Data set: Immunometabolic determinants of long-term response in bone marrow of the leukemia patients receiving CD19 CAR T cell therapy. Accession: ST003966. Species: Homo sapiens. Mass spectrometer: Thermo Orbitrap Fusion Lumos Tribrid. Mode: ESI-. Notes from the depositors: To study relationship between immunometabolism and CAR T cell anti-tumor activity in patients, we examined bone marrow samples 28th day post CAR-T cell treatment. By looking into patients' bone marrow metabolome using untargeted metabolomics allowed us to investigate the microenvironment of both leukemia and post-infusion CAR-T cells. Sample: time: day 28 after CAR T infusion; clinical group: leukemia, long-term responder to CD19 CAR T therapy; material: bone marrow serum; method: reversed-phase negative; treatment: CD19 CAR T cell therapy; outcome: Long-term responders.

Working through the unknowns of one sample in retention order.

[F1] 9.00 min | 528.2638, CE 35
528.262 29 C26H42NO8S- (precursor)
448.306 33 C26H42NO5- loss of SO3
96.959 100 HO4S-
74.024 50 C2H4NO2-
[M-H]- of C26H43NO8S; a weak lead is CC(CCC(=O)NCC(=O)O)C1CCC2C3C(O)CC4CC(OS(=O)(=O)O)CCC4(C)C3CCC12C or something close to it. Likely class: Steroids and steroid derivatives.
Possible structures for C26H43NO8S [M-H]- (probability): CC(CCC(=O)NCC(=O)O)C1CCC2C3C(O)CC4CC(OS(=O)(=O)O)CCC4(C)C3CCC12C (25%); glycochenodeoxycholic acid 7-sulfate, CC(CCC(=O)NCC(=O)O)C1CCC2C3C(OS(=O)(=O)O)CC4CC(O)CCC4(C)C3CCC12C (12%); glycodeoxycholic acid 3-sulfate, CC(CCC(=O)NCC(=O)O)C1CCC2C3CCC4CC(OS(=O)(=O)O)CCC4(C)C3CC(O)C12C (5%); other (58%)

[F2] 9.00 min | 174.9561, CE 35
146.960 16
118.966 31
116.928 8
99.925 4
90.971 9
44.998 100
Reads as inorganic or metal-containing ion.

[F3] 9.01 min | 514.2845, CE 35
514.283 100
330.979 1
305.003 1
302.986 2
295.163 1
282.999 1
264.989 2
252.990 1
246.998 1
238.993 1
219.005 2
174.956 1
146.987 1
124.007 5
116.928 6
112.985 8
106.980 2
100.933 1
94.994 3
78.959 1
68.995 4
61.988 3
Ion formula probably C26H44NO7S-.

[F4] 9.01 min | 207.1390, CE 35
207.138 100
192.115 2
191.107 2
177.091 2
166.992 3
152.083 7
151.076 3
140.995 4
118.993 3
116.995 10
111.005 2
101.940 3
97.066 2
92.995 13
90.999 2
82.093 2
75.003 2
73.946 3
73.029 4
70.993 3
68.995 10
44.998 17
Ion C13H19O2-, likely [M-H]- of C13H20O2; structure open.

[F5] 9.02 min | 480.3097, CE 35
480.310 6 C23H47NO7P- (precursor)
256.236 5
255.232 100 C16H31O2-
224.069 10 C7H15NO5P-
78.959 8 O3P-
Ion C23H47NO7P-, likely [M-H]- of C23H48NO7P; structure open. The spectrum may be mixed.
Possible structures for C23H48NO7P [M-H]- (probability): CCCCCCCCCCCCCCCC(=O)OCC(O)COP(=O)(O)OCCN(C)C (30%); other (70%)

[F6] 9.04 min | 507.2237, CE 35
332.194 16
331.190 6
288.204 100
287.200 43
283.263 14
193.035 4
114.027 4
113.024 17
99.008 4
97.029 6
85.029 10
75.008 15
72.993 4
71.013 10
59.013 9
Ion formula probably C26H35O10-. Much of the strong signal is not assigned to this ion.

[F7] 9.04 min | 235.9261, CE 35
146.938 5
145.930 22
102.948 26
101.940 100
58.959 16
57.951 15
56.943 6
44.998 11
Reads as inorganic or metal-containing ion.

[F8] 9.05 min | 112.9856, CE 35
68.995 100 CF3- loss of CO2
44.998 58
[M-H]- of C2HF3O2, probably Trifluoroacetic acid, O=C(O)C(F)(F)F.
Possible structures for C2HF3O2 [M-H]- (probability): Trifluoroacetic acid, O=C(O)C(F)(F)F (81%); other (19%)

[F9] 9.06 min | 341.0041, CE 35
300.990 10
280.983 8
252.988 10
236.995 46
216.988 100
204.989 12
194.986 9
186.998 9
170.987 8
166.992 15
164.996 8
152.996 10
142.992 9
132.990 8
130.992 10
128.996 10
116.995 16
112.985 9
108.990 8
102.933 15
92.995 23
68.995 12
Unknown.

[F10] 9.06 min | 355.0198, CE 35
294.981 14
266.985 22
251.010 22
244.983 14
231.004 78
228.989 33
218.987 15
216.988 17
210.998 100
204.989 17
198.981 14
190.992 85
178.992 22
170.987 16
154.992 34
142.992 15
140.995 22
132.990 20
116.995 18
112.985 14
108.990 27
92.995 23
No confident match or formula.

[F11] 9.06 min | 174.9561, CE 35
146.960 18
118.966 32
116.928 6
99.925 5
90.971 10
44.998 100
Reads as inorganic or metal-containing ion.

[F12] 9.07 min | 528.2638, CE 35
528.263 22 C26H42NO8S- (precursor)
448.306 26
96.960 100 HO4S-
74.024 42 C2H4NO2-
[M-H]- of C26H43NO8S; a weak lead is CC(CCC(=O)NCC(=O)O)C1CCC2C3C(O)CC4CC(OS(=O)(=O)O)CCC4(C)C3CCC12C or something close to it.
Possible structures for C26H43NO8S [M-H]- (probability): CC(CCC(=O)NCC(=O)O)C1CCC2C3C(O)CC4CC(OS(=O)(=O)O)CCC4(C)C3CCC12C (25%); glycochenodeoxycholic acid 7-sulfate, CC(CCC(=O)NCC(=O)O)C1CCC2C3C(OS(=O)(=O)O)CC4CC(O)CCC4(C)C3CCC12C (12%); glycodeoxycholic acid 3-sulfate, CC(CCC(=O)NCC(=O)O)C1CCC2C3CCC4CC(OS(=O)(=O)O)CCC4(C)C3CC(O)C12C (5%); other (58%)

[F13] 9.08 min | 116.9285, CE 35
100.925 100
Reads as inorganic or metal-containing ion.

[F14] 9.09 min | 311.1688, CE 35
311.168 62 C17H27O3S- (precursor)
204.989 5
202.992 6
183.011 100 C8H7O3S- loss of C9H20
146.961 5
68.995 4
Ion C17H27O3S-, likely [M-H]- of C17H28O3S; structure open. A better scan would help confirm this.
Possible structures for C17H28O3S [M-H]- (probability): 4-undecylbenzenesulfonic acid, CCCCCCCCCCCc1ccc(S(=O)(=O)O)cc1 (15%); 4-undecan-3-ylbenzenesulfonic acid, CCCCCCCCC(CC)c1ccc(S(=O)(=O)O)cc1 (3%); other (82%)

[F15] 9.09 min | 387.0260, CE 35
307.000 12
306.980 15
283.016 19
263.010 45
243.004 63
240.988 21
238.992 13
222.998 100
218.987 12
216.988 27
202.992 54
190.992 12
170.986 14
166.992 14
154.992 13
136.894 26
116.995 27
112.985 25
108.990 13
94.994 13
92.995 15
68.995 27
No annotation. The spectrum may be mixed.

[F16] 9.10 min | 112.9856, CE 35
68.995 100 CF3- loss of CO2
44.998 61
[M-H]- of C2HF3O2, probably Trifluoroacetic acid, O=C(O)C(F)(F)F.
Possible structures for C2HF3O2 [M-H]- (probability): Trifluoroacetic acid, O=C(O)C(F)(F)F (81%); other (19%)

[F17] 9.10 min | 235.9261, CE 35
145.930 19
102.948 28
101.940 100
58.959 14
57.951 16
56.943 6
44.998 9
Reads as inorganic or metal-containing ion.

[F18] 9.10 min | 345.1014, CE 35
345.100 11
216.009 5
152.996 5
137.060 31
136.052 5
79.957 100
Candidate ion formulas, none certain: C15H21O7S- (48% of fragment height). The spectrum may be mixed.

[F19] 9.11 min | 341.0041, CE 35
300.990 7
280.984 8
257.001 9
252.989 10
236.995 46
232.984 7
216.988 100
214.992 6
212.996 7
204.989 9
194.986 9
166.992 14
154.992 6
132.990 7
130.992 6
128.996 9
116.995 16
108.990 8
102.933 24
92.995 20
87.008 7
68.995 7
No annotation.

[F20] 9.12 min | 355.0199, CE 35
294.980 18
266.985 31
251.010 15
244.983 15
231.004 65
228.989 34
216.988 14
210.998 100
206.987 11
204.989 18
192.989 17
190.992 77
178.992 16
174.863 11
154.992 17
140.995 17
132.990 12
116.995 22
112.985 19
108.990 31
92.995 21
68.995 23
No confident match or formula. The spectrum may be mixed.

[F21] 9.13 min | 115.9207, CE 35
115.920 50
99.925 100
Reads as inorganic or metal-containing ion. A better scan would help confirm this.

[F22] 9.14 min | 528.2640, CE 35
528.263 29 C26H42NO8S- (precursor)
448.306 37
96.960 100 HO4S-
74.024 63 C2H4NO2-
[M-H]- of C26H43NO8S; a weak lead is CC(CCC(=O)NCC(=O)O)C1CCC2C3C(O)CC4CC(OS(=O)(=O)O)CCC4(C)C3CCC12C or something close to it. Likely class: Steroids and steroid derivatives.
Possible structures for C26H43NO8S [M-H]- (probability): CC(CCC(=O)NCC(=O)O)C1CCC2C3C(O)CC4CC(OS(=O)(=O)O)CCC4(C)C3CCC12C (25%); glycochenodeoxycholic acid 7-sulfate, CC(CCC(=O)NCC(=O)O)C1CCC2C3C(OS(=O)(=O)O)CC4CC(O)CCC4(C)C3CCC12C (12%); glycodeoxycholic acid 3-sulfate, CC(CCC(=O)NCC(=O)O)C1CCC2C3CCC4CC(OS(=O)(=O)O)CCC4(C)C3CC(O)C12C (5%); other (58%)
